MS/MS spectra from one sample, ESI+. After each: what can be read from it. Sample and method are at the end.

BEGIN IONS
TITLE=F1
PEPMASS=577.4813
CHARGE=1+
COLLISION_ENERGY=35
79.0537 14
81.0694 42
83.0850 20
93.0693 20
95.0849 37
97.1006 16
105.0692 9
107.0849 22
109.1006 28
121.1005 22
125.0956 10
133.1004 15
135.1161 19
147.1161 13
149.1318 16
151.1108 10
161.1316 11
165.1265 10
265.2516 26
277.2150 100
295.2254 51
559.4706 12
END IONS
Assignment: Tentative composition C36H65O5+. A better scan would help confirm this. Eluted at 102 s.
Fragment ions: m/z 79.0537 C6H7+ | m/z 81.0694 C6H9+ | m/z 83.0850 C6H11+ | m/z 93.0693 C7H9+ | m/z 95.0849 C7H11+ | m/z 97.1006 C7H13+ | m/z 105.0692 C8H9+ | m/z 107.0849 C8H11+ | m/z 109.1006 C8H13+ | m/z 121.1005 C9H13+ | m/z 125.0956 C8H13O+ | m/z 133.1004 C10H13+ | m/z 135.1161 C10H15+ | m/z 147.1161 C11H15+ | m/z 149.1318 C11H17+ | m/z 151.1108 C10H15O+ | m/z 161.1316 C12H17+ | m/z 165.1265 C11H17O+ | m/z 265.2516 C18H33O+ | m/z 277.2150 C18H29O2+ | m/z 295.2254 C18H31O3+ | m/z 559.4706 C36H63O4+

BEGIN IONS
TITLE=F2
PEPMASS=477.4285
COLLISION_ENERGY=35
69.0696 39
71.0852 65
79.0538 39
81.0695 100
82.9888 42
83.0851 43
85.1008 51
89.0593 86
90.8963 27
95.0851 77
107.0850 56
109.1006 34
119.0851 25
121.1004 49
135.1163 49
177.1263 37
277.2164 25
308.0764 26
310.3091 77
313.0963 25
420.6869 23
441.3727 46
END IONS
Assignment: Tentative composition C31H57O3+. Eluted at 102 s.
Fragment ions: m/z 69.0696 C5H9+ | m/z 71.0852 C5H11+ | m/z 79.0538 C6H7+ | m/z 81.0695 C6H9+ | m/z 83.0851 C6H11+ | m/z 85.1008 C6H13+ | m/z 95.0851 C7H11+ | m/z 107.0850 C8H11+ | m/z 109.1006 C8H13+ | m/z 119.0851 C9H11+ | m/z 121.1004 C9H13+ | m/z 135.1163 C10H15+ | m/z 177.1263 C12H17O+

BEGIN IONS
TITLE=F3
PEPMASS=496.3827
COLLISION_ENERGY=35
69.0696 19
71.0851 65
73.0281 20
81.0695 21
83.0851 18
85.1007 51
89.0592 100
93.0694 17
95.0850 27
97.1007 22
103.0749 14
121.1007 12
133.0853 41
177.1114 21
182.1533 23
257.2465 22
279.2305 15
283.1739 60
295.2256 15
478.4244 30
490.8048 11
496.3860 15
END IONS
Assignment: Tentative composition C25H54NO8+. Eluted at 102 s.
Fragment ions: m/z 69.0696 C5H9+ | m/z 71.0851 C5H11+ | m/z 73.0281 C3H5O2+ | m/z 81.0695 C6H9+ | m/z 83.0851 C6H11+ | m/z 85.1007 C6H13+ | m/z 89.0592 C4H9O2+ | m/z 93.0694 C7H9+ | m/z 95.0850 C7H11+ | m/z 97.1007 C7H13+ | m/z 103.0749 C5H11O2+ | m/z 121.1007 C9H13+ | m/z 133.0853 C6H13O3+ | m/z 177.1114 C8H17O4+ | m/z 182.1533 C11H20NO+ | m/z 257.2465 C16H33O2+ | m/z 283.1739 C12H27O7+ | m/z 496.3860 C25H54NO8+ (precursor)

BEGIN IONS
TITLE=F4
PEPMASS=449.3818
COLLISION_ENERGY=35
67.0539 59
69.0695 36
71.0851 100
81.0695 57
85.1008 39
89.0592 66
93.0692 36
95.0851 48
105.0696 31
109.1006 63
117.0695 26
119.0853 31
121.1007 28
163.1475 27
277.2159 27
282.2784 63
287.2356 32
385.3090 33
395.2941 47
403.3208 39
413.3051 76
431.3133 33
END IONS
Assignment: Tentative composition C25H53O6+. The call may need more than this one scan. The spectrum may be mixed. Eluted at 103 s.
Fragment ions: m/z 67.0539 C5H7+ | m/z 69.0695 C5H9+ | m/z 71.0851 C5H11+ | m/z 81.0695 C6H9+ | m/z 85.1008 C6H13+ | m/z 93.0692 C7H9+ | m/z 95.0851 C7H11+ | m/z 105.0696 C8H9+ | m/z 109.1006 C8H13+ | m/z 117.0695 C9H9+ | m/z 119.0853 C9H11+ | m/z 121.1007 C9H13+ | m/z 163.1475 C12H19+
Chance of each structure for C25H52O6 [M+H]+: CCCCCCCCCCCCCCCOCCOCCOCCOCCOCCO: 30% | not listed: 70%

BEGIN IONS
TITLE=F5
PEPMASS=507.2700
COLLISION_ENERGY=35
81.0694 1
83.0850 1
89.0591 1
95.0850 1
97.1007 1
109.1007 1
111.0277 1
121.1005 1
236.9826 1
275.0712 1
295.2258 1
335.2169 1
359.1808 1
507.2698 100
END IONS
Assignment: [M+Na]+ of C29H40O6, probably CCCc1ccc(C2OC(C(O)CO)C3OC(c4ccc(CCC)cc4)OC(CCC)C3O2)cc1. Class: Benzene and substituted derivatives. Another ion of the same compound would help confirm this. Eluted at 103 s.
Fragment ions: m/z 81.0694 C6H9+ | m/z 83.0850 C6H11+ | m/z 95.0850 C7H11+ | m/z 97.1007 C7H13+ | m/z 109.1007 C8H13+ | m/z 111.0277 C2H7O5+ | m/z 121.1005 C9H13+ (*c1ccc(CCC)cc1) | m/z 295.2258 C18H31O3+ | m/z 335.2169 C18H32NaO4+ | m/z 359.1808 C19H28NaO5+ | m/z 507.2698 C29H40NaO6+ (precursor)

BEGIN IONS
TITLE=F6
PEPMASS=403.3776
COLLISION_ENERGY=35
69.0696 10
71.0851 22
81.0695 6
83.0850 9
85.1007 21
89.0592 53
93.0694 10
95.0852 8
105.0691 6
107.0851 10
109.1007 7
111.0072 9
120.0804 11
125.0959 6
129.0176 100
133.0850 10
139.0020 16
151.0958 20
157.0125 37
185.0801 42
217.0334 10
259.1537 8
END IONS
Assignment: Unknown. Eluted at 104 s.

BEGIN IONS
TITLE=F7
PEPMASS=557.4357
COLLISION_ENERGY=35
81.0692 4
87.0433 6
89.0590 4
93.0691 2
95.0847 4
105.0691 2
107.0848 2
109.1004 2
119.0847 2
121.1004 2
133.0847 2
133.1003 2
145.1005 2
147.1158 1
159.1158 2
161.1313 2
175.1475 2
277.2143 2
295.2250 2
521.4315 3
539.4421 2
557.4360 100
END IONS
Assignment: Unknown. Eluted at 104 s.

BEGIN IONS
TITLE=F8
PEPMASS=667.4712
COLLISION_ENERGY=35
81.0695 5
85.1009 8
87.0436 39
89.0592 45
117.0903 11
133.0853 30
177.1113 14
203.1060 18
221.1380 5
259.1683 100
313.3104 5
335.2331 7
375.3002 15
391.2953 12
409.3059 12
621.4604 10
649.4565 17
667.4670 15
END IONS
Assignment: No confident match or formula. Eluted at 104 s.

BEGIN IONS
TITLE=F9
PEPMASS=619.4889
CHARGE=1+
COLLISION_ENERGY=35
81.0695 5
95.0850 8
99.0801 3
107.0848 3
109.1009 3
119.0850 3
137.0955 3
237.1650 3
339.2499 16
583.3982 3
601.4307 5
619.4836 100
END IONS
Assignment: No confident match or formula. Eluted at 105 s.

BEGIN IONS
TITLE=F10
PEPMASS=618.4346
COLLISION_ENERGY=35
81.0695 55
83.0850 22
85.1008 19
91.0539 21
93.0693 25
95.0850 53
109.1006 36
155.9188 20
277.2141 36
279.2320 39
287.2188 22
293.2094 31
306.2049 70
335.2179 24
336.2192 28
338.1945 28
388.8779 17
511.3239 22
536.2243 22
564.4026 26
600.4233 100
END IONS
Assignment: Tentative composition C36H60NO7+. Eluted at 105 s.
Fragment ions: m/z 81.0695 C6H9+ | m/z 83.0850 C6H11+ | m/z 85.1008 C6H13+ | m/z 91.0539 C7H7+ | m/z 93.0693 C7H9+ | m/z 95.0850 C7H11+ | m/z 109.1006 C8H13+ | m/z 277.2141 C18H29O2+ | m/z 293.2094 C18H29O3+ | m/z 306.2049 C18H28NO3+ | m/z 338.1945 C18H28NO5+ | m/z 564.4026 C36H54NO4+ | m/z 600.4233 C36H58NO6+

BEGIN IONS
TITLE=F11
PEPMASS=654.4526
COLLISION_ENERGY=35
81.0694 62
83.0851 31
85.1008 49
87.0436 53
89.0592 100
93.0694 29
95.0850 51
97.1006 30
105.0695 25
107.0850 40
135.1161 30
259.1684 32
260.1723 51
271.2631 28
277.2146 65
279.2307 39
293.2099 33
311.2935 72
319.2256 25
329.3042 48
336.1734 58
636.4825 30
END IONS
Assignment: No annotation. The spectrum may be mixed. Eluted at 105 s.

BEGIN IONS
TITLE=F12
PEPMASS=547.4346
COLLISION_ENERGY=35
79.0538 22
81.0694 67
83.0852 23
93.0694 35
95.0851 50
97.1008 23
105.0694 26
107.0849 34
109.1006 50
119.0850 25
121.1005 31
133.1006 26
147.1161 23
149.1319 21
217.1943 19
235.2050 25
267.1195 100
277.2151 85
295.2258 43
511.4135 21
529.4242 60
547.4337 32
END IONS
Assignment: Neutral losses: H2O to 529.4242, 2 H2O to 511.4135. Eluted at 106 s.

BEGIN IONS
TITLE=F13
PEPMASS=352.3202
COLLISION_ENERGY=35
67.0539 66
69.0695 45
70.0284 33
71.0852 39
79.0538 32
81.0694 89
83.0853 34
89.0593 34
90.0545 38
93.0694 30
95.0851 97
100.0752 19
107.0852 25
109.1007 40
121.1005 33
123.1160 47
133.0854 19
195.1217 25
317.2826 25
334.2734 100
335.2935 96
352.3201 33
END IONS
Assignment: Ion formula C22H42NO2+; adduct and structure open. A better scan would help confirm this. Eluted at 106 s.
Fragment ions: m/z 67.0539 C5H7+ | m/z 69.0695 C5H9+ | m/z 71.0852 C5H11+ | m/z 79.0538 C6H7+ | m/z 81.0694 C6H9+ | m/z 83.0853 C6H11+ | m/z 93.0694 C7H9+ | m/z 95.0851 C7H11+ | m/z 107.0852 C8H11+ | m/z 109.1007 C8H13+ | m/z 121.1005 C9H13+ | m/z 123.1160 C9H15+ | m/z 317.2826 C22H37O+ | m/z 335.2935 C22H39O2+ | m/z 352.3201 C22H42NO2+ (precursor)

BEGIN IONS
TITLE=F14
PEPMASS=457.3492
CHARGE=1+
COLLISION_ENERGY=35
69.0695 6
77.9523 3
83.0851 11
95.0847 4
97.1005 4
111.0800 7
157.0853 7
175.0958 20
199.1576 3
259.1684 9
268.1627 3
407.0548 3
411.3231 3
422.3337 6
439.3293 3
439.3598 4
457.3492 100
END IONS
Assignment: No annotation. Eluted at 106 s.

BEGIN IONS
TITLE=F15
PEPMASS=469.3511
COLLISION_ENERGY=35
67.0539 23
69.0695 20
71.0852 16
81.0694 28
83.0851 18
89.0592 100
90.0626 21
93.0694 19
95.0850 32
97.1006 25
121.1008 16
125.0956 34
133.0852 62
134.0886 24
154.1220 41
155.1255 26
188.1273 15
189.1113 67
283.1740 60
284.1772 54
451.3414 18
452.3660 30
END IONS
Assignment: Tentative composition C27H49O6+. The call may need more than this one scan. The spectrum may be mixed. Eluted at 106 s.
Fragment ions: m/z 67.0539 C5H7+ | m/z 69.0695 C5H9+ | m/z 71.0852 C5H11+ | m/z 81.0694 C6H9+ | m/z 83.0851 C6H11+ | m/z 93.0694 C7H9+ | m/z 95.0850 C7H11+ | m/z 97.1006 C7H13+ | m/z 121.1008 C9H13+ | m/z 125.0956 C8H13O+ | m/z 189.1113 C9H17O4+

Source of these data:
Organism: Homo sapiens
MS platform: Obitrap ID-X Tribrid
Decomposition stage: Skeletonised
Method: HILIC, positive ESI, metabolomics
Material: tibial bone
Time: 872 days post-mortem
Clinical group: deceased body donor
Title: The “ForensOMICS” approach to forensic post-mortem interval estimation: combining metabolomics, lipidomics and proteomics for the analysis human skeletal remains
